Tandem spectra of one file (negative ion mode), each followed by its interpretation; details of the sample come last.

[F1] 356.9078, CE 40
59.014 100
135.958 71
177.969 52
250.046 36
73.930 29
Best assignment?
Reads as inorganic or metal-containing ion. A better scan would help confirm this. Retention time: 2.7 min.

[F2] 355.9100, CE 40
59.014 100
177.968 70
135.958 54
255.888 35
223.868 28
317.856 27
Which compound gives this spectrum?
Reads as inorganic or metal-containing ion. Retention time: 2.7 min.

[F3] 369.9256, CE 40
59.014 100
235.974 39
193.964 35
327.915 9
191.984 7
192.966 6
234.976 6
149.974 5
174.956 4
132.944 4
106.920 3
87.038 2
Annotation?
Reads as inorganic or metal-containing ion. Retention time: 2.7 min.

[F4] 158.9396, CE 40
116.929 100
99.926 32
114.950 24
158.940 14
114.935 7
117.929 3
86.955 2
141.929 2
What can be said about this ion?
Reads as inorganic or metal-containing ion. Retention time: 2.8 min.

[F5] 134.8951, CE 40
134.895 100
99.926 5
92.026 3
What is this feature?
Reads as inorganic or metal-containing ion. A better scan would help confirm this. Retention time: 2.8 min.

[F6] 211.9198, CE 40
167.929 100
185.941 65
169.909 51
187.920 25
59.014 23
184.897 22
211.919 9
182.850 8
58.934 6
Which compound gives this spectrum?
Reads as inorganic or metal-containing ion. The spectrum may be mixed. Retention time: 2.8 min.

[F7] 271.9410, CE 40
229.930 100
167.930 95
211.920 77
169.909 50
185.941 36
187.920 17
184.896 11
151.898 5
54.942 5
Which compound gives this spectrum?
Reads as inorganic or metal-containing ion. Retention time: 2.8 min.

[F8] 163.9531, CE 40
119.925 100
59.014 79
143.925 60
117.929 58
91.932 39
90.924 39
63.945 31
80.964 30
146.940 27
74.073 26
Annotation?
Reads as inorganic or metal-containing ion. Retention time: 2.8 min.

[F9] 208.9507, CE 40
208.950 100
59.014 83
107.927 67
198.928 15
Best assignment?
Reads as inorganic or metal-containing ion. A better scan would help confirm this. Retention time: 2.8 min.

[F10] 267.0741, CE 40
135.031 100 C5H3N4O-
267.074 36 precursor
92.026 4
176.079 3
171.098 3
105.103 3
Identity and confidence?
[M-H]- of C10H12N4O5; a weak lead is Inosine, O=c1nc[nH]c2c1ncn2C1OC(CO)C(O)C1O or something close to it. Retention time: 2.8 min.
Chance of each structure for C10H12N4O5 [M-H]-: Allopurinol riboside, OCC1OC(n2ncc3c(O)ncnc32)C(O)C1O, p=0.30; Inosine, O=c1nc[nH]c2c1ncn2C1OC(CO)C(O)C1O, p=0.14; O=c1ncn(C2OC(CO)C(O)C2O)c2nc[nH]c12, p=0.06; none of these, p=0.50

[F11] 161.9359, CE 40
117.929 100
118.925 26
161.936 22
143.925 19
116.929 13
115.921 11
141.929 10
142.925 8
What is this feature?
Reads as inorganic or metal-containing ion. Retention time: 2.8 min.

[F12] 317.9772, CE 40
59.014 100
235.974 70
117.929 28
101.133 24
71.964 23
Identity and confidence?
Probably not a sample metabolite as such: salt cluster ion, C6H11NO8PNaK-. A better scan would help confirm this. Retention time: 2.8 min.

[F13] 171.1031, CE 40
171.103 100 precursor
127.113 9 C8H15O-
150.908 3
Best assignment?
Composition C9H15O3-; not identified further. A better scan would help confirm this. Retention time: 2.8 min.

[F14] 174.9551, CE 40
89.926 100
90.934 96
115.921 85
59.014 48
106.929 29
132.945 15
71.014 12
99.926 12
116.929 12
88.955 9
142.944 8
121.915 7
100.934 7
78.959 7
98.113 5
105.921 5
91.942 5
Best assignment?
Reads as inorganic or metal-containing ion. Retention time: 2.8 min.

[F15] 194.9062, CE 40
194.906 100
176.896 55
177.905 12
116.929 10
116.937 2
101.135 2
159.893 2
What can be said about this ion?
Reads as inorganic or metal-containing ion. Retention time: 2.8 min.

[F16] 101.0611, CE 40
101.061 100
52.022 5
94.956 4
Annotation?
Composition C5H9O2-; not identified further. A better scan would help confirm this. Retention time: 2.8 min.

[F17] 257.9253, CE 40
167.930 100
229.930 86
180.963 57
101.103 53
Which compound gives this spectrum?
Reads as inorganic or metal-containing ion. Retention time: 2.9 min.

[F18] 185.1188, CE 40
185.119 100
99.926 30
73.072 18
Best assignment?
Tentative composition C10H17O3-. A better scan would help confirm this. The spectrum may be mixed. Retention time: 2.9 min.

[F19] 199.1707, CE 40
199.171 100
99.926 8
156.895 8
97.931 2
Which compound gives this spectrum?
Tentative composition C12H23O2-. Retention time: 2.9 min.

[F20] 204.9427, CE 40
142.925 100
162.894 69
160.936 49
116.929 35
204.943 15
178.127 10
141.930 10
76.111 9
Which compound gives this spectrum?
Reads as inorganic or metal-containing ion. Retention time: 2.9 min.

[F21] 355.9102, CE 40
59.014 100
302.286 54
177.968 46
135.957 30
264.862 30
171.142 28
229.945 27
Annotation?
Reads as inorganic or metal-containing ion. A better scan would help confirm this. Retention time: 2.9 min.

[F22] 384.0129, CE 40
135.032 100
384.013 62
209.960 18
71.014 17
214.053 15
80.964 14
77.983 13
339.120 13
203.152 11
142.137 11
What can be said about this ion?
No confident match or formula. Retention time: 2.9 min.

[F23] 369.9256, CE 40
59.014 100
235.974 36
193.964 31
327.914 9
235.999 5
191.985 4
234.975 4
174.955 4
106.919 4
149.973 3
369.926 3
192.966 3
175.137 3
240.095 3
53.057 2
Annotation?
Reads as inorganic or metal-containing ion. Retention time: 2.9 min.

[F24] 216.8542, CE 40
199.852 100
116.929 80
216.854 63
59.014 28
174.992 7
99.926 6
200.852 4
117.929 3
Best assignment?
Reads as inorganic or metal-containing ion. Retention time: 2.9 min.

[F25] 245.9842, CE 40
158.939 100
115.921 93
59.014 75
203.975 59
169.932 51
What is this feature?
Reads as inorganic or metal-containing ion. Retention time: 2.9 min.

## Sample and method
MS platform: Thermo Q Exactive HF hybrid Orbitrap
Preparation in this study: Cortex ground in liquid nitrogen, extracted with 80% methanol, diluted to 53% methanol, centrifuged. Reversed-phase UHPLC (Hypersil GOLD aQ) on Q Exactive HF, positive and negative modes; Compound Discoverer 3.1.
Run type: pooled QC
This injection: material: Brain cortex; chromatography: Reversed phase; Thermo Hypersil GOLD aQ (100 x 2.1mm,1.9um)
Title: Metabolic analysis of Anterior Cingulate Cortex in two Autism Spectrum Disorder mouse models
